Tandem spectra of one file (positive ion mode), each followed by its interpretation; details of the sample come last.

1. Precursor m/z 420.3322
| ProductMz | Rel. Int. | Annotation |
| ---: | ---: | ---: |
| 81.0701 | 336 | C6H9+ |
| 83.0857 | 187 | C6H11+ |
| 85.0650 | 310 | C5H9O+ |
| 93.0700 | 186 | C7H9+ |
| 95.0492 | 269 | C6H7O+ |
| 95.0856 | 380 | C7H11+ |
| 97.0650 | 130 | C6H9O+ |
| 97.1013 | 135 | C7H13+ |
| 105.0700 | 107 | C8H9+ |
| 107.0856 | 220 | C8H11+ |
| 109.1012 | 254 | C8H13+ |
| 111.0806 | 167 | C7H11O+ |
| 111.1168 | 147 | C8H15+ |
| 113.0598 | 734 | C6H9O2+ |
| 119.0857 | 149 | C9H11+ |
| 121.1012 | 230 |  |
| 123.1168 | 138 | C9H15+ |
| 125.0963 | 153 | C8H13O+ |
| 127.0755 | 928 | C7H11O2+ |
| 131.0704 | 171 | C6H11O3+ |
| 133.1014 | 145 | C10H13+ |
| 135.1168 | 178 | C10H15+ |
| 137.0963 | 117 | C9H13O+ |
| 145.0862 | 191 | C7H13O3+ |
| 147.1170 | 125 | C11H15+ |
| 153.0913 | 105 | C9H13O2+ |
| 163.1483 | 432 | C12H19+ |
| 181.1590 | 402 | C12H21O+ |
| 199.1693 | 543 | C12H23O2+ |
| 257.2124 | 119 | C15H29O3+ |
| 265.2166 | 272 |  |
| 275.2013 | 150 |  |
| 293.2116 | 435 |  |
| 311.2221 | 1000 |  |
| 325.2407 | 130 |  |
| 356.2798 | 652 | C20H38NO4+ |
Assignment: Tentative composition C22H46NO6+. Estimated probability 0.56. It comes off at 10.4 min.

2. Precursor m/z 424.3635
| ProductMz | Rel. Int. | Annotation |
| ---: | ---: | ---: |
| 81.0702 | 67 | C6H9+ |
| 83.0858 | 44 | C6H11+ |
| 85.1014 | 165 | C6H13+ |
| 89.0599 | 1000 |  |
| 93.0700 | 46 | C7H9+ |
| 95.0857 | 96 | C7H11+ |
| 97.1014 | 28 |  |
| 107.0856 | 49 | C8H11+ |
| 109.1013 | 58 | C8H13+ |
| 119.0857 | 42 | C9H11+ |
| 121.1012 | 37 |  |
| 123.1170 | 35 |  |
| 133.0861 | 715 |  |
| 135.1170 | 37 |  |
| 145.1014 | 26 |  |
| 149.0235 | 50 |  |
| 149.1328 | 26 |  |
| 151.0967 | 53 | C6H15O4+ |
| 159.1171 | 34 |  |
| 161.1324 | 34 |  |
| 177.1126 | 138 |  |
| 195.1231 | 44 | C8H19O5+ |
| 196.1700 | 37 |  |
| 213.1850 | 107 | C13H25O2+ |
| 214.1804 | 44 | C12H24NO2+ |
| 227.2006 | 44 | C14H27O2+ |
| 229.2163 | 55 | C14H29O2+ |
| 239.1492 | 700 | C10H23O6+ |
| 261.2216 | 30 |  |
| 273.2436 | 31 |  |
| 278.2484 | 41 |  |
| 296.2593 | 42 |  |
| 379.3061 | 634 | C20H43O6+ |
| 389.3081 | 60 |  |
| 406.2909 | 32 |  |
| 424.3618 | 210 | C22H50NO6+ precursor |
Assignment: [M+NH4]+ of C22H46O6; a weak lead is Laureth-5, CCCCCCCCCCCCOCCOCCOCCOCCOCCO or something close to it. Likely class: Organooxygen compounds. Estimated probability 0.68. It comes off at 10.4 min.
Structure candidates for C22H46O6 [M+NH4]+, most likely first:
  Laureth-5, CCCCCCCCCCCCOCCOCCOCCOCCOCCO: 68%
  CCCCCCCC(C)CCCOCCOCCOCCOCCOCCO: 3%
  CCCCCCCCC(C)CCOCCOCCOCCOCCOCCO: 3%
  none of these: 26%

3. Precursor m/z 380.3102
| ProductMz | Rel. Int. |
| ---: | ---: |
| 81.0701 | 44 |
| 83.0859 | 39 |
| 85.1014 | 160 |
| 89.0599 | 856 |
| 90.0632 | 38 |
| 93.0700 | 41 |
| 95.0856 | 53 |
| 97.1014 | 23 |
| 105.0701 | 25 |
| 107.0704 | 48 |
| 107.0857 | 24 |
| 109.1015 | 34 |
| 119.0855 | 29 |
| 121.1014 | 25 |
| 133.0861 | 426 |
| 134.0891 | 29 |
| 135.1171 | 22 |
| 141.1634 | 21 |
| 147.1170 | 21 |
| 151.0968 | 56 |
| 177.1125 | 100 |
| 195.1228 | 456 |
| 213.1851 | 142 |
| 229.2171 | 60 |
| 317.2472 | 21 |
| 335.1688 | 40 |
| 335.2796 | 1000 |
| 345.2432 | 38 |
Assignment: Fragments with one fitting formula: 151.0968 C6H15O4+, 133.0861 C6H13O3+, 95.0856 C7H11+, 89.0599 C4H9O2+, 85.1014 C6H13+. Formula: undetermined. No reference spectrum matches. It comes off at 10.5 min.

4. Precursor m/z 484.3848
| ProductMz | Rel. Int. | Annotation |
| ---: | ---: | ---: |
| 83.0858 | 27 |  |
| 85.1013 | 211 | C6H13+ |
| 87.0442 | 37 |  |
| 89.0598 | 1000 | C4H9O2+ |
| 117.0910 | 43 | C6H13O2+ |
| 133.0860 | 608 | C6H13O3+ |
| 141.1638 | 23 |  |
| 177.1123 | 160 | C8H17O4+ |
| 221.1384 | 30 |  |
| 229.2165 | 61 | C14H29O2+ |
| 239.1490 | 27 |  |
| 273.2426 | 42 |  |
| 283.1754 | 28 |  |
| 327.2016 | 133 | C14H31O8+ |
| 467.3583 | 122 | C24H51O8+ |
Assignment: [M+NH4]+ of C24H50O8; a weak lead is CCCCCCCCCCOCCOCCOCCOCCOCCOCCOCCO or something close to it. Likely class: Organooxygen compounds. Estimated probability 0.66. It comes off at 10.4 min.
Structure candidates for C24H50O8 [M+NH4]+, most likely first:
  CCCCCCCCCCOCCOCCOCCOCCOCCOCCOCCO: 66%
  none of these: 34%

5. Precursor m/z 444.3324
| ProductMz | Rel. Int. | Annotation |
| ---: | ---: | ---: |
| 87.0443 | 29 |  |
| 89.0598 | 638 |  |
| 93.0700 | 66 | C7H9+ |
| 121.0649 | 656 | C8H9O+ |
| 133.0860 | 503 |  |
| 147.0805 | 105 | C10H11O+ |
| 165.0912 | 445 | C10H13O2+ |
| 177.1126 | 79 |  |
| 199.0732 | 56 |  |
| 209.1174 | 187 | C12H17O3+ |
| 227.1280 | 47 | C12H19O4+ |
| 233.1903 | 165 | C16H25O+ (piece *CCOc1ccc(C(C)(C)CC(C)(C)C)cc1) |
| 271.1542 | 37 |  |
| 277.2166 | 174 |  |
| 299.1620 | 39 |  |
| 315.1806 | 1000 | C16H27O6+ (piece *c1ccc(OCCOCCOCCOCCOCCO)cc1) |
| 321.2429 | 23 |  |
| 399.2508 | 22 |  |
| 427.3058 | 267 | C24H43O6+ |
Assignment: [M+NH4]+ of C24H42O6, probably CC(C)(C)CC(C)(C)c1ccc(OCCOCCOCCOCCOCCO)cc1. Likely class: Benzene and substituted derivatives. Estimated probability 0.76. It comes off at 10.5 min.
Structure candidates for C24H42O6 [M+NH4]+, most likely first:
  CC(C)(C)CC(C)(C)c1ccc(OCCOCCOCCOCCOCCO)cc1: 76%
  none of these: 24%

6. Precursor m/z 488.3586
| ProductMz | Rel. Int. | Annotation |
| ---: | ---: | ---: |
| 87.0442 | 83 | C4H7O2+ |
| 89.0597 | 1000 |  |
| 91.0542 | 23 |  |
| 93.0699 | 77 | C7H9+ |
| 119.0491 | 30 |  |
| 121.0648 | 696 | C8H9O+ |
| 133.0859 | 723 |  |
| 135.0803 | 28 |  |
| 147.0804 | 176 | C10H11O+ |
| 149.0961 | 40 |  |
| 163.1118 | 30 |  |
| 165.0910 | 511 | C10H13O2+ |
| 167.1067 | 25 |  |
| 177.1124 | 174 |  |
| 177.1272 | 22 |  |
| 191.1066 | 29 |  |
| 209.1172 | 164 | C12H17O3+ |
| 233.1900 | 301 | C16H25O+ (piece *CCOc1ccc(C(C)(C)CC(C)(C)C)cc1) |
| 271.1541 | 53 | C14H23O5+ |
| 277.2163 | 389 |  |
| 315.1803 | 36 |  |
| 321.2425 | 48 |  |
| 359.2064 | 573 | C18H31O7+ (piece *c1ccc(OCCOCCOCCOCCOCCOCCO)cc1) |
| 471.3317 | 305 | C26H47O7+ |
| 488.3586 | 24 | C26H50NO7+ precursor |
Assignment: [M+NH4]+ of C26H46O7, probably CC(C)(C)CC(C)(C)c1ccc(OCCOCCOCCOCCOCCOCCO)cc1. Likely class: Benzene and substituted derivatives. Estimated probability 0.78. It comes off at 10.5 min.
Structure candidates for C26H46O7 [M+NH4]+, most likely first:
  CC(C)(C)CC(C)(C)c1ccc(OCCOCCOCCOCCOCCOCCO)cc1: 78%
  none of these: 22%

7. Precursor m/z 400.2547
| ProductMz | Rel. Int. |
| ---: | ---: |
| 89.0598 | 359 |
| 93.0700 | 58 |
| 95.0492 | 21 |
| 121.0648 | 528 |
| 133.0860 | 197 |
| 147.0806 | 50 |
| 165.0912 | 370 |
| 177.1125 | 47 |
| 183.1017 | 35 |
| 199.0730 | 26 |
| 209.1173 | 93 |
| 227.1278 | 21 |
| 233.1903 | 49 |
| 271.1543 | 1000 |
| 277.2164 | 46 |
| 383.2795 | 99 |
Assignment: Tentative composition C18H40O7P+. What was isolated is the M+1 isotope of that ion. Estimated probability 0.81. It comes off at 10.5 min.

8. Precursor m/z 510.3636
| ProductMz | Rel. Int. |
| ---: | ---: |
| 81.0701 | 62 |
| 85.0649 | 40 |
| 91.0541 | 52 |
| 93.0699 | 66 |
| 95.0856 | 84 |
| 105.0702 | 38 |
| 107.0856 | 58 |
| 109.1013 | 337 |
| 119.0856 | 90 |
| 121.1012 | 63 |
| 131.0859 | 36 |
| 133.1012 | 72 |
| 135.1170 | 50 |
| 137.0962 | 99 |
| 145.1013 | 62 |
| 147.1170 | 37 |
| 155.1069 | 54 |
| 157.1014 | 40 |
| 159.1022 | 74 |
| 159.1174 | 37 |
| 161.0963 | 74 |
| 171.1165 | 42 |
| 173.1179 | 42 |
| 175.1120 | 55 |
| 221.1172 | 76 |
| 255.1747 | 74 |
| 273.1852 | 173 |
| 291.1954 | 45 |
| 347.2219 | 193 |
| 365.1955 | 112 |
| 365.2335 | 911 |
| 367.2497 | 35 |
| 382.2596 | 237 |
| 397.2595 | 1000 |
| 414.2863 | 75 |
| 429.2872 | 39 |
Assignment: Fragments with one fitting formula: 159.1022 C8H15O3+, 155.1069 C9H15O2+, 145.1013 C11H13+, 137.0962 C9H13O+, 135.1170 C10H15+, 133.1012 C10H13+, 119.0856 C9H11+, 109.1013 C8H13+, 107.0856 C8H11+, 95.0856 C7H11+, 93.0699 C7H9+, 91.0541 C7H7+, 81.0701 C6H9+. Tentative formulas, best first: C25H52NO9+ (score 0.20, explains 71%). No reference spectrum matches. It comes off at 10.4 min.

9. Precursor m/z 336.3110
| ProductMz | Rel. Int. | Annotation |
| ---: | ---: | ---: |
| 81.0701 | 28 |  |
| 83.0858 | 39 |  |
| 85.1014 | 175 | C6H13+ |
| 86.1046 | 78 |  |
| 89.0599 | 1000 |  |
| 90.0631 | 259 |  |
| 95.0856 | 36 |  |
| 97.1013 | 21 |  |
| 107.0704 | 54 | C4H11O3+ |
| 109.1013 | 21 |  |
| 133.0861 | 319 |  |
| 134.0894 | 144 |  |
| 151.0967 | 162 | C6H15O4+ |
| 152.1000 | 23 |  |
| 177.1124 | 43 |  |
| 178.1158 | 31 |  |
| 195.1229 | 154 |  |
| 196.1263 | 115 |  |
| 213.1851 | 69 |  |
| 245.2270 | 27 |  |
| 263.2375 | 22 |  |
| 280.2640 | 21 |  |
| 291.2539 | 50 | C16H35O4+ |
Assignment: Likely Triethylene Glycol Monododecyl Ether, CCCCCCCCCCCCOCCOCCOCCO or a close isomer (C18H38O4, [M+NH4]+). Estimated probability 0.78. It comes off at 10.4 min.
Structure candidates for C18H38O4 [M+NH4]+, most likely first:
  Triethylene Glycol Monododecyl Ether, CCCCCCCCCCCCOCCOCCOCCO: 31%
  none of these: 69%

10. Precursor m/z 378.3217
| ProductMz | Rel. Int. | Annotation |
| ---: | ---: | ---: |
| 81.0701 | 388 | C6H9+ |
| 83.0856 | 164 | C6H11+ |
| 85.0650 | 183 | C5H9O+ |
| 87.0442 | 157 | C4H7O2+ |
| 89.0600 | 217 |  |
| 91.0543 | 179 | C7H7+ |
| 93.0700 | 483 | C7H9+ |
| 95.0857 | 741 | C7H11+ |
| 105.0700 | 213 | C8H9+ |
| 107.0858 | 196 | C8H11+ |
| 109.1013 | 449 | C8H13+ |
| 115.0392 | 181 | C5H7O3+ |
| 119.0857 | 504 | C9H11+ |
| 121.1014 | 239 |  |
| 123.0807 | 159 | C8H11O+ |
| 123.1169 | 167 | C9H15+ |
| 129.0183 | 323 |  |
| 133.1014 | 312 | C10H13+ |
| 135.1172 | 155 | C10H15+ |
| 136.1123 | 449 |  |
| 137.0960 | 150 | C9H13O+ |
| 139.1117 | 210 | C9H15O+ |
| 145.1021 | 129 | C11H13+ |
| 145.1225 | 1000 | C8H17O2+ |
| 147.1170 | 131 | C11H15+ |
| 151.1125 | 197 | C10H15O+ |
| 161.1324 | 139 | C12H17+ |
| 168.1385 | 268 | C10H18NO+ |
| 185.0808 | 211 |  |
| 195.1226 | 180 | C8H19O5+ |
| 211.2057 | 255 |  |
| 263.2370 | 125 | C18H31O+ |
| 276.2040 | 170 |  |
| 315.2334 | 234 |  |
| 343.2284 | 300 |  |
| 361.2387 | 159 |  |
Assignment: The ion is C20H44NO5+. A better scan would help confirm this. Estimated probability 0.97. It comes off at 10.4 min.

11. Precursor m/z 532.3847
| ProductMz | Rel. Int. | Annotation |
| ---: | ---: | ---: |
| 87.0442 | 109 | C4H7O2+ |
| 89.0598 | 1000 |  |
| 93.0700 | 45 | C7H9+ |
| 119.0493 | 22 |  |
| 121.0649 | 445 | C8H9O+ |
| 131.0703 | 32 |  |
| 133.0860 | 721 |  |
| 135.0805 | 22 |  |
| 145.1224 | 24 |  |
| 147.0805 | 148 | C10H11O+ |
| 149.0962 | 43 | C10H13O+ |
| 163.1117 | 29 |  |
| 165.0911 | 318 | C10H13O2+ |
| 167.1068 | 24 |  |
| 177.1124 | 180 |  |
| 191.1068 | 42 | C12H15O2+ |
| 209.1174 | 152 | C12H17O3+ |
| 211.1331 | 29 |  |
| 221.1383 | 32 |  |
| 233.1902 | 336 | C16H25O+ (piece *CCOc1ccc(C(C)(C)CC(C)(C)C)cc1) |
| 235.1328 | 25 |  |
| 259.2059 | 29 |  |
| 277.2165 | 432 | C18H29O2+ (piece *CCOCCOc1ccc(C(C)(C)CC(C)(C)C)cc1) |
| 315.1804 | 47 | C16H27O6+ |
| 321.2428 | 110 |  |
| 359.2069 | 37 |  |
| 403.2330 | 324 | C20H35O8+ (piece *c1ccc(OCCOCCOCCOCCOCCOCCOCCO)cc1) |
| 515.3582 | 323 | C28H51O8+ |
| 532.3844 | 61 | C28H54NO8+ precursor |
Assignment: [M+NH4]+ of C28H50O8, probably CC(C)(C)CC(C)(C)c1ccc(OCCOCCOCCOCCOCCOCCOCCO)cc1. Likely class: Benzene and substituted derivatives. Estimated probability 0.74. It comes off at 10.5 min.
Structure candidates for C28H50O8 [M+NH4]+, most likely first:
  CC(C)(C)CC(C)(C)c1ccc(OCCOCCOCCOCCOCCOCCOCCO)cc1: 74%
  none of these: 26%

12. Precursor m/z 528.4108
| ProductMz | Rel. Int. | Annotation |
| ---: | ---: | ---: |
| 83.0858 | 30 |  |
| 85.1014 | 212 | C6H13+ |
| 87.0442 | 49 | C4H7O2+ |
| 89.0598 | 1000 | C4H9O2+ |
| 99.1169 | 22 |  |
| 117.0911 | 56 | C6H13O2+ |
| 133.0860 | 559 | C6H13O3+ |
| 141.1640 | 26 |  |
| 177.1123 | 160 | C8H17O4+ |
| 185.1902 | 20 |  |
| 221.1385 | 30 |  |
| 229.2165 | 70 | C14H29O2+ |
| 273.2426 | 44 | C16H33O3+ |
| 283.1756 | 24 |  |
| 371.2279 | 68 | C16H35O9+ |
| 511.3844 | 98 | C26H55O9+ |
Assignment: [M+NH4]+ of C26H54O9; a weak lead is CCCCCCCCCCOCCOCCOCCOCCOCCOCCOCCOCCO or something close to it. Likely class: Organooxygen compounds. Estimated probability 0.70. It comes off at 10.4 min.
Structure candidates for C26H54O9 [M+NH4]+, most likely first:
  CCCCCCCCCCOCCOCCOCCOCCOCCOCCOCCOCCO: 70%
  none of these: 30%

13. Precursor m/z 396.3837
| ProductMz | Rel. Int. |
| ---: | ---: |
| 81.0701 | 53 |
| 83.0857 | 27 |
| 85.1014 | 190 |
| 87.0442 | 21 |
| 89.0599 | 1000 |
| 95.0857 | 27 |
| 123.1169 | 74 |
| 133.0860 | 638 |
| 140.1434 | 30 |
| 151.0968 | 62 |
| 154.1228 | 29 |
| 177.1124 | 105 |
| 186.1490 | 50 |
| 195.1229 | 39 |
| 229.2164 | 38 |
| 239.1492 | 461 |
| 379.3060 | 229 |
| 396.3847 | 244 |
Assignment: Tentative composition C25H50NO2+. It comes off at 10.5 min.

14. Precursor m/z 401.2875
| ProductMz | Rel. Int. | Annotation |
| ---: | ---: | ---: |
| 81.0701 | 6 |  |
| 83.0857 | 27 | C6H11+ |
| 85.0286 | 284 | C4H5O2+ |
| 93.0699 | 6 |  |
| 95.0856 | 9 |  |
| 109.1015 | 7 |  |
| 111.0805 | 17 | C7H11O+ |
| 139.0757 | 6 |  |
| 144.1019 | 8 |  |
| 157.0862 | 13 | C8H13O3+ |
| 175.0967 | 30 | C8H15O4+ |
| 240.2403 | 7 |  |
| 342.2726 | 21 |  |
| 401.2890 | 1000 | C20H42NaO6+ precursor |
Assignment: [M+Na]+ of C20H42O6; a weak lead is 2-[2-[2-[2-(2-decoxyethoxy)ethoxy]ethoxy]ethoxy]ethanol, CCCCCCCCCCOCCOCCOCCOCCOCCO or something close to it. Likely class: Organooxygen compounds. Another ion of the same compound would help confirm this. Estimated probability 0.56. It comes off at 10.4 min.

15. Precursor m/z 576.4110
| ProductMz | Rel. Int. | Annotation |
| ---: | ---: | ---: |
| 87.0443 | 107 | C4H7O2+ |
| 89.0599 | 1000 | C4H9O2+ |
| 93.0700 | 28 |  |
| 121.0649 | 217 | C8H9O+ |
| 131.0704 | 38 |  |
| 133.0860 | 494 | C6H13O3+ |
| 135.0807 | 22 |  |
| 145.1225 | 183 | C8H17O2+ |
| 147.0806 | 102 | C10H11O+ |
| 149.0963 | 34 |  |
| 163.1121 | 21 |  |
| 165.0912 | 173 | C10H13O2+ |
| 167.1068 | 23 |  |
| 177.1126 | 130 | C8H17O4+ |
| 191.1068 | 33 |  |
| 209.1174 | 60 | C12H17O3+ |
| 221.1380 | 23 |  |
| 233.1903 | 215 | C16H25O+ |
| 235.1327 | 23 |  |
| 277.2166 | 314 | C18H29O2+ |
| 321.2428 | 59 |  |
| 447.2592 | 86 | C22H39O9+ |
| 559.3849 | 147 | C30H55O9+ |
| 576.4127 | 47 | C30H58NO9+ precursor |
Assignment: [M+NH4]+ of C30H54O9; best candidate, uncertain: Anapoe-X-114, CC(C)(C)CC(C)(C)c1ccc(OCCOCCOCCOCCOCCOCCOCCOCCO)cc1. Estimated probability 0.53. It comes off at 10.5 min.
Structure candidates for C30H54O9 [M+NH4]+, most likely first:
  Anapoe-X-114, CC(C)(C)CC(C)(C)c1ccc(OCCOCCOCCOCCOCCOCCOCCOCCO)cc1: 53%
  CCCCCCCCc1ccc(OCCOCCOCCOCCOCCOCCOCCOCCO)cc1: 11%
  none of these: 36%

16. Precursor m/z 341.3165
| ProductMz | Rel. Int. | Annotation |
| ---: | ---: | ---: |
| 79.0545 | 73 | C6H7+ |
| 81.0701 | 311 | C6H9+ |
| 83.0857 | 144 | C6H11+ |
| 93.0700 | 162 | C7H9+ |
| 95.0856 | 456 | C7H11+ |
| 97.0649 | 67 | C6H9O+ |
| 97.1013 | 114 | C7H13+ |
| 105.0700 | 78 | C8H9+ |
| 107.0856 | 229 | C8H11+ |
| 109.1013 | 312 | C8H13+ |
| 111.0805 | 94 | C7H11O+ |
| 119.0858 | 95 | C9H11+ |
| 121.1013 | 270 |  |
| 123.1169 | 182 | C9H15+ |
| 133.1013 | 105 | C10H13+ |
| 135.0807 | 63 | C9H11O+ |
| 135.1169 | 287 | C10H15+ |
| 137.0962 | 84 | C9H13O+ |
| 137.1326 | 127 | C10H17+ |
| 147.1169 | 81 | C11H15+ |
| 149.1327 | 118 | C11H17+ |
| 153.1275 | 245 | C10H17O+ |
| 159.1172 | 77 | C12H15+ |
| 161.1325 | 80 | C12H17+ |
| 163.1485 | 87 | C12H19+ |
| 170.1177 | 70 | C9H16NO2+ |
| 173.1327 | 66 | C13H17+ |
| 177.1640 | 114 | C13H21+ |
| 233.2264 | 144 | C17H29+ |
| 243.2109 | 118 |  |
| 261.2216 | 235 |  |
| 279.2322 | 1000 |  |
| 281.1901 | 65 |  |
| 296.2588 | 970 | C18H34NO2+ |
| 305.2475 | 136 |  |
| 323.2012 | 150 |  |
Assignment: Tentative composition C20H41N2O2+. Another ion of the same compound would help confirm this. Estimated probability 0.76. It comes off at 10.4 min.

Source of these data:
Source given for the study: environmental samples
Instrument: Q Exactive
Study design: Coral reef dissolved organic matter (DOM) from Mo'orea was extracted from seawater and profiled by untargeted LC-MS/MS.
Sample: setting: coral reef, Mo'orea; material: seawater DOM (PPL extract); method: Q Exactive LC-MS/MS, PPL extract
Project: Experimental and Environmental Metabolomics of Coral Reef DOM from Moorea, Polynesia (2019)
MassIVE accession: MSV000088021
